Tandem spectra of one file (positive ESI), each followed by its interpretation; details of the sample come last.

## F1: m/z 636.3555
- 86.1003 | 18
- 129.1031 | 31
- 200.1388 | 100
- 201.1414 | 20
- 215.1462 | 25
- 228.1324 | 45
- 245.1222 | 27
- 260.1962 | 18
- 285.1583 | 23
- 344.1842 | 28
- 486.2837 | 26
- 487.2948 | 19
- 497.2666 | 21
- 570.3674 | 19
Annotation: By mass alone: 129.1031 C6H13N2O+. Retention 277 s.

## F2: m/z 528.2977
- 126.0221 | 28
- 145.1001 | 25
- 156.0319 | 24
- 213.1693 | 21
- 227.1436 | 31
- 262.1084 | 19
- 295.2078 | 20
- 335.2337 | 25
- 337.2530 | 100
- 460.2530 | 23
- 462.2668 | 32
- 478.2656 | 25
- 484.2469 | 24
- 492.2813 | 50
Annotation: Likely formula C27H45NO7S ([M+H]+, ion C27H46NO7S+). Likely class: Steroids and steroid derivatives. Retention 279 s.
Peak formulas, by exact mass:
126.0221 = C2H8NO3S+
156.0319 = C3H10NO4S+
227.1436 = C16H19O+
262.1084 = C14H16NO4+
295.2078 = C18H31OS+
337.2530 = C24H33O+
460.2530 = C26H38NO4S+ loss of CH8O3
462.2668 = C26H40NO4S+ loss of CH6O3
484.2469 = C25H40O7S+•
Ranked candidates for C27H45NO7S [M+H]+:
CC(CCC(=O)N1CC(S(=O)(=O)O)C1)C1CCC2C3C(O)CC4CC(O)CCC4(C)C3CC(O)C12C 20%
something else 80%

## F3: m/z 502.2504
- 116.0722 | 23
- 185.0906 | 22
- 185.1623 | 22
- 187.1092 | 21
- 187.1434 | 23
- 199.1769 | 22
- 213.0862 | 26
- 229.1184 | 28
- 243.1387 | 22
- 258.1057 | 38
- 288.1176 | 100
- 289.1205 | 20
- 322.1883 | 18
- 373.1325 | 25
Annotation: Precursor loses C6H12O6 to 322.1883. Retention 176 s.

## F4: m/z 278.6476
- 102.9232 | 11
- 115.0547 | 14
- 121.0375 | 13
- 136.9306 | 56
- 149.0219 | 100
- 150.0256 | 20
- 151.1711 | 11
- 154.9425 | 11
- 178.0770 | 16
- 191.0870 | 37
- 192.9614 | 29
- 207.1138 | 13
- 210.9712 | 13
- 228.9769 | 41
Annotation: Not annotated. Retention 445 s.

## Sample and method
Species: Mus musculus
Mass spectrometer: maXis
Sample: health: healthy; method: extraction ethanol-water (9:1); C18 positive ESI; sex: female; genotype: germ free; extract: ethanol-water (9:1)
Project: 3D Germ Free and Specific Pathogen Free Mice
Tags: mouse
Accession: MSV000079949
